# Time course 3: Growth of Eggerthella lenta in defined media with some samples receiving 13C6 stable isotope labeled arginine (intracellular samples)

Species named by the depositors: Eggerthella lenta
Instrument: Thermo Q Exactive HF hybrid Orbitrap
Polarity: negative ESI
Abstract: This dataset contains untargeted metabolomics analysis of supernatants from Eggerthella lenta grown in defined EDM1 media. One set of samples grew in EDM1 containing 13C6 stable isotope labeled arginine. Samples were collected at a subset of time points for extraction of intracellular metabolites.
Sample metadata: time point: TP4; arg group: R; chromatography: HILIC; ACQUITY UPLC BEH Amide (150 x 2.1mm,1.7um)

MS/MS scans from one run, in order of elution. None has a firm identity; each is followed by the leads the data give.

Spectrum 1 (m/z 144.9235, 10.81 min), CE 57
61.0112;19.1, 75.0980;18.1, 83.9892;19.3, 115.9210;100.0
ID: Reads as inorganic or metal-containing ion. A better scan would help confirm this.

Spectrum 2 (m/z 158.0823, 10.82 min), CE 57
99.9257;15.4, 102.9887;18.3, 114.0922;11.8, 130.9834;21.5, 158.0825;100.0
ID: Ion C7H12NO3-, likely [M-H]- of C7H13NO3; structure open.

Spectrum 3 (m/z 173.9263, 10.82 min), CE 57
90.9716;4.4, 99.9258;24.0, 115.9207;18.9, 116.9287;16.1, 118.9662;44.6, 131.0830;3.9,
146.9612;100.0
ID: Reads as inorganic or metal-containing ion.

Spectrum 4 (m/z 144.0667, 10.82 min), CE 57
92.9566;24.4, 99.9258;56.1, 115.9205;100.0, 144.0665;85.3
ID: Tentative composition C6H10NO3-. A better scan would help confirm this.

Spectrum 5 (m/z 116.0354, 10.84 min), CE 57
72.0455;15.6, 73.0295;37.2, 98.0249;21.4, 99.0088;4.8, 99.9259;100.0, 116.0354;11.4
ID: Ion formula C4H6NO3-; adduct and structure open. Much of the strong signal is not assigned to this ion. The spectrum may be mixed.

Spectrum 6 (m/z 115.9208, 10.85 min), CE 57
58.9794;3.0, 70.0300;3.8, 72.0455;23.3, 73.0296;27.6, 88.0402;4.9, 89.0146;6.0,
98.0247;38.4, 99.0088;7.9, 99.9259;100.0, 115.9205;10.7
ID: Unassigned. The spectrum may be mixed.

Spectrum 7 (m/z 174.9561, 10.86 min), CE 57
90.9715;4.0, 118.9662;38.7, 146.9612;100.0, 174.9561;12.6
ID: Likely calcium adduct ion: CaC3H3O6-.

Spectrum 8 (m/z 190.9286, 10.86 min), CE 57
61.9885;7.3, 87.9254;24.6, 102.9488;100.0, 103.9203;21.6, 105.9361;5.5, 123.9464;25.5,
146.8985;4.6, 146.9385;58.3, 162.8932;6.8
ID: Reads as inorganic or metal-containing ion.

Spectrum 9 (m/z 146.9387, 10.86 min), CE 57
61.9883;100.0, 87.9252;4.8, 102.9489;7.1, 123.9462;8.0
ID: Reads as inorganic or metal-containing ion. The spectrum may be mixed.

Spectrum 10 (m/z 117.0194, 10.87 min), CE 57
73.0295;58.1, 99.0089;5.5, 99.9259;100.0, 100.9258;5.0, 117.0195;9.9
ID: Likely Succinic acid, O=C(O)CCC(=O)O (C4H6O4, [M-H]-). The spectrum may be mixed.

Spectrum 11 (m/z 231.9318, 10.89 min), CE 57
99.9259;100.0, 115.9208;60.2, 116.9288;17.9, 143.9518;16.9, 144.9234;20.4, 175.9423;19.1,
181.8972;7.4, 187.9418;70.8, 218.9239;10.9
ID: Reads as inorganic or metal-containing ion.

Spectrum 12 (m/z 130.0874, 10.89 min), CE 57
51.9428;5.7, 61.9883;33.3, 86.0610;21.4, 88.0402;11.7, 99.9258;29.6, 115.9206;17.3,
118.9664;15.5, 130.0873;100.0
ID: Ion formula C6H12NO2-; adduct and structure open.

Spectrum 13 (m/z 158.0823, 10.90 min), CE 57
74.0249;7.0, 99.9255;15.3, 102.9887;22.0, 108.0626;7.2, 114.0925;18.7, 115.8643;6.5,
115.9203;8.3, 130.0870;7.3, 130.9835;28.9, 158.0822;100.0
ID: Ion C7H12NO3-, likely [M-H]- of C7H13NO3; structure open.

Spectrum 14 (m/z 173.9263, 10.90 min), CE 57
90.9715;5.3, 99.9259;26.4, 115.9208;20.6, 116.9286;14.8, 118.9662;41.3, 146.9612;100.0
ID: Reads as inorganic or metal-containing ion.

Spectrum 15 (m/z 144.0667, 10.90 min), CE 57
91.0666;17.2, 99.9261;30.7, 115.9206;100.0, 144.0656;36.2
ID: Ion formula C6H10NO3-; adduct and structure open. A better scan would help confirm this. Much of the strong signal is not assigned to this ion.

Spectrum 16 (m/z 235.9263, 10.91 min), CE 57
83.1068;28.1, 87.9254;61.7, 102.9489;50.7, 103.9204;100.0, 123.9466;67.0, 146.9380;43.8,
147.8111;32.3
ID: Reads as inorganic or metal-containing ion.

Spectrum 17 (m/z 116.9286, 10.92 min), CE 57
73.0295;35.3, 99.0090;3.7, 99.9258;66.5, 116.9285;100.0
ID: No annotation. The spectrum may be mixed.

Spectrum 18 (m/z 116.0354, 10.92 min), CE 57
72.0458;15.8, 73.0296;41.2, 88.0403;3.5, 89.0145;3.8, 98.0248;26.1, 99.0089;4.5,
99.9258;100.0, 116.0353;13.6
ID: Ion formula C4H6NO3-; adduct and structure open.

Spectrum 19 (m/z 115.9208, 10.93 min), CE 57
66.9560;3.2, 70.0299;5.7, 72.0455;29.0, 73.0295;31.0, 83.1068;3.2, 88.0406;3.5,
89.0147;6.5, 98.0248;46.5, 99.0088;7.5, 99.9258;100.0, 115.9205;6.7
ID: No annotation. The spectrum may be mixed.

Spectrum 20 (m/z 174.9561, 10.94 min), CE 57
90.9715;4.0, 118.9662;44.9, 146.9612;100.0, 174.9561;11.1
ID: Likely calcium adduct ion: CaC3H3O6-.

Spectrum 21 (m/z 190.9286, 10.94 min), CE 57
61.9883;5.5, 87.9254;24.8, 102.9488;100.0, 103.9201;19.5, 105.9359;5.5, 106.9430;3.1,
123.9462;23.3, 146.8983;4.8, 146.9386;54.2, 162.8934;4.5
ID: Reads as inorganic or metal-containing ion.

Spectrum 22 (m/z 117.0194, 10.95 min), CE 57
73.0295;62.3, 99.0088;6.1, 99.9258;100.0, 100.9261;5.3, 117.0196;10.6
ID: Likely Succinic acid, O=C(O)CCC(=O)O (C4H6O4, [M-H]-).

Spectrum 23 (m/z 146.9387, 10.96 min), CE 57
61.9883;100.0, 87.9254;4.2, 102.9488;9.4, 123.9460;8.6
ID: Reads as inorganic or metal-containing ion. The spectrum may be mixed.

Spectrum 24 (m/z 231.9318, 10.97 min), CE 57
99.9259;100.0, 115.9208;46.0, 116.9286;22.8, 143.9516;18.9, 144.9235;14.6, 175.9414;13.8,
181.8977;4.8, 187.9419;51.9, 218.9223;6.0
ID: Reads as inorganic or metal-containing ion.

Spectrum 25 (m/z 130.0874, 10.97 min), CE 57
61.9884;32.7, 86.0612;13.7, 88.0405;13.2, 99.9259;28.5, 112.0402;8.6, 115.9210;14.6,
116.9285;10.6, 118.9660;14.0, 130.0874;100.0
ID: Tentative composition C6H12NO2-. The spectrum may be mixed.

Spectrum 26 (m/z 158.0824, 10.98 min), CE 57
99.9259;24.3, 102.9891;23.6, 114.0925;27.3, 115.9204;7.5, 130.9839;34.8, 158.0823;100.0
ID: Ion C7H12NO3-, likely [M-H]- of C7H13NO3; structure open.

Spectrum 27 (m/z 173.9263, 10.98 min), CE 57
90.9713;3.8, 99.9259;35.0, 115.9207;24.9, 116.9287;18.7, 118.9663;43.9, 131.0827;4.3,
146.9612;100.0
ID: Reads as inorganic or metal-containing ion.

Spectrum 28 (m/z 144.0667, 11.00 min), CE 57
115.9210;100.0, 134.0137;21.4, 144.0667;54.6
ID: Tentative composition C6H10NO3-. A better scan would help confirm this.

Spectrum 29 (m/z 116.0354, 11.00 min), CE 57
70.0299;3.2, 72.0456;19.8 "C3H6NO- (CO2 lost)", 73.0295;54.1 "C3H5O2- (HNCO lost)", 89.0143;4.3, 98.0248;29.5 "C4H4NO2- (H2O lost)", 99.0088;8.0 "C4H3O3- (NH3 lost)",
99.9259;100.0, 116.0351;14.8 "precursor"
ID: Ion formula C4H6NO3-; adduct and structure open.
